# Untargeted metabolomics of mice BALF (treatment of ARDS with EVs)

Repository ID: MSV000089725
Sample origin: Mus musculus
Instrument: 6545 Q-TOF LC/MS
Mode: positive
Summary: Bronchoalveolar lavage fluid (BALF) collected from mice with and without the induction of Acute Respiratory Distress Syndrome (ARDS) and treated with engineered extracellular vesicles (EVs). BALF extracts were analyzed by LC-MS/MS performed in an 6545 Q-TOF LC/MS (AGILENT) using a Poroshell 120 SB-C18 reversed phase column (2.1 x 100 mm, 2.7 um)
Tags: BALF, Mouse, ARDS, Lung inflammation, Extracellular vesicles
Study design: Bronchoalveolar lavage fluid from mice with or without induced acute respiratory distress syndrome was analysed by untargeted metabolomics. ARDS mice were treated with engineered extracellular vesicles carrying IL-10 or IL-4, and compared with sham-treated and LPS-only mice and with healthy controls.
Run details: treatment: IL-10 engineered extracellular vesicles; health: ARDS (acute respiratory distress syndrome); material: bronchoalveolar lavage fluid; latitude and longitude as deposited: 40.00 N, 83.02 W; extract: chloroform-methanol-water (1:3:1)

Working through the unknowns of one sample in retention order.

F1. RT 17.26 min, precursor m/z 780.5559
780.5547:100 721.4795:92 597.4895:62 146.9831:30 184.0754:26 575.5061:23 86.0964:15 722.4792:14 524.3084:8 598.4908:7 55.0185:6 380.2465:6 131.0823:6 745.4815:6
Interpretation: Losses from the precursor: C3H9N to 721.4795. Peaks explained: 721.4795 C39H71NaO8P+, 146.9831 C2H5NaO4P+, 86.0964 C5H12N+. Tentatively the lipid PC 34:2 (C42H80NO8P, [M+Na]+). Estimated probability 0.60.

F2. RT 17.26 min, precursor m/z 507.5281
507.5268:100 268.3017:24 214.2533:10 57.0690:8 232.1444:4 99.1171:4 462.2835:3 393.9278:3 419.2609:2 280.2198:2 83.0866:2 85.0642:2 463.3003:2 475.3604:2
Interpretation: Best ion formula, uncertain: C33H67N2O+. Estimated probability 0.57.

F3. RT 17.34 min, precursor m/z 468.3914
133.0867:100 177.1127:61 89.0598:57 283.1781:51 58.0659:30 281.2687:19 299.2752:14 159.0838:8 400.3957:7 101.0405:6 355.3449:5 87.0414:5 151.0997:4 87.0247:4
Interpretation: Best ion formula, uncertain: C24H54NO7+. The call may need more than this one scan. Estimated probability 0.54.

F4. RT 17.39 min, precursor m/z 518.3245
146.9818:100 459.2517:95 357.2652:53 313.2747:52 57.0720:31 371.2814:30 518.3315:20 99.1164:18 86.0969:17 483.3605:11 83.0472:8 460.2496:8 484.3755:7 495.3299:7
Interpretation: Assigned ions: 459.2517 C21H41NaO7P+, 313.2747 C19H37O3+, 146.9818 C2H5NaO4P+, 99.1164 C7H15+. Probably LPC 16:0, C24H50NO7P, as [M+Na]+. Estimated probability 0.75.

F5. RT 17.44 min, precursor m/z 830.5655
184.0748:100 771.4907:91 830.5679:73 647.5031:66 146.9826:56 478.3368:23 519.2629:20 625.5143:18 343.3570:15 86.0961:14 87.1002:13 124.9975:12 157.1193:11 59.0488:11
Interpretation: Losses from the precursor: C3H9N to 771.4907. Best ion formula, uncertain: C46H80NNaO8P+. The selected precursor is its M+2 isotope peak. Estimated probability 0.68.

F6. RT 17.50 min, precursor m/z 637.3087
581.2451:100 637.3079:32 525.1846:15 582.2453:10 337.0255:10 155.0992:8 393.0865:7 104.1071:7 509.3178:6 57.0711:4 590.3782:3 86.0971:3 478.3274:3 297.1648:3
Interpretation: Losses from the precursor: C4H8 to 581.2451.

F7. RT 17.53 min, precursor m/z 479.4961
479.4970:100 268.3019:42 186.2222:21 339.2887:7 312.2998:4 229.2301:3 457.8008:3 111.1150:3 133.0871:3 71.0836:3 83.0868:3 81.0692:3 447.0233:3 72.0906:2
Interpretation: C31H63N2O+; most likely C31H62N2O as [M+H]+. No structure assigned. This scan alone may not settle the call. Estimated probability 0.87.
Structure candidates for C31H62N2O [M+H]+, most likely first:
- CCCCCCCCC=CCCCCCCCCNC(=O)NCCCCCCCCCCCC (in silico): 0.15
- not listed: 0.85

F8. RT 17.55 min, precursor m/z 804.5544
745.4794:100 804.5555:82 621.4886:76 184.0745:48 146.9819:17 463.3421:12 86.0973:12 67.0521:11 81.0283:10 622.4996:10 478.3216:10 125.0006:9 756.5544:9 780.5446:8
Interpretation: Losses from the precursor: C3H9N to 745.4794. Fragments: 745.4794 C41H71NaO8P+, 463.3421 C26H48NaO5+, 146.9819 C2H5NaO4P+. C44H80NNaO8P+; most likely C44H80NO8P as [M+Na]+. No structure assigned. Estimated probability 0.75.

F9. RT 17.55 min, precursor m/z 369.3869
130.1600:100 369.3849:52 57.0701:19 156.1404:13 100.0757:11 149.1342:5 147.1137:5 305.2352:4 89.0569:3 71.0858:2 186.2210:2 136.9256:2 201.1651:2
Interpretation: Best ion formula, uncertain: C23H49N2O+. This scan alone may not settle the call. Estimated probability 0.71.

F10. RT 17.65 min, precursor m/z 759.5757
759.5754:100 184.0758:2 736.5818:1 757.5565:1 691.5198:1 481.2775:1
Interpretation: Tentatively the lipid PC 34:2 (C42H80NO8P, [M+H]+). The selected precursor is its M+1 isotope peak. Estimated probability 0.54.

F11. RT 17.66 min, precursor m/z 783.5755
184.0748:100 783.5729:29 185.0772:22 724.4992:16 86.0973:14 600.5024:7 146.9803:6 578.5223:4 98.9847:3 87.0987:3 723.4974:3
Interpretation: Losses from the precursor: C3H9N to 724.4992. Best ion formula, uncertain: C42H82NNaO8P+. The selected precursor is its M+1 isotope peak. Estimated probability 0.53.

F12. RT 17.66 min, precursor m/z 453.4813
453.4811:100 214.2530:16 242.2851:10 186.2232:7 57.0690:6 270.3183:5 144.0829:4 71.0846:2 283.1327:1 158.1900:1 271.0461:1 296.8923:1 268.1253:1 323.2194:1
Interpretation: Best ion formula, uncertain: C29H61N2O+. This scan alone may not settle the call.

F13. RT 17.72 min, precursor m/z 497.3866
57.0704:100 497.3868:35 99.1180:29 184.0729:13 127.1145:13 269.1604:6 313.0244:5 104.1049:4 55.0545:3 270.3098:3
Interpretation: Best ion formula, uncertain: C29H53O6+. Possibly formed in the source. Estimated probability 0.87.

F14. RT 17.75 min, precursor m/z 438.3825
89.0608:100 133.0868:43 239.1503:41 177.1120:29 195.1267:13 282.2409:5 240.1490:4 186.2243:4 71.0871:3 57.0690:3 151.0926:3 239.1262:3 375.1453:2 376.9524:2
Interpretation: C23H52NO6+; most likely C23H48O6 as [M+NH4]+. No structure assigned. This scan alone may not settle the call. Estimated probability 0.85.
Structure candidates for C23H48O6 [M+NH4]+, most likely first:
- 2-[2-[2-[2-(2-tridecoxyethoxy)ethoxy]ethoxy]ethoxy]ethanol, CCCCCCCCCCCCCOCCOCCOCCOCCOCCO: 0.17
- CCCCCCCCCCCC(C)OCCOCCOCCOCCOCCO (in silico): 0.04
- not listed: 0.79

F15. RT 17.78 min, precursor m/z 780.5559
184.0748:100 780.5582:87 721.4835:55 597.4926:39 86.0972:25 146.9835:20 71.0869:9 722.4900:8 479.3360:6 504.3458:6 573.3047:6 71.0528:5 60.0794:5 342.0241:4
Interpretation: Peaks explained: 721.4835 C39H71NaO8P+, 597.4926 C39H65O4+, 86.0972 C5H12N+. Best ion formula, uncertain: C42H80NNaO8P+. Estimated probability 0.62.
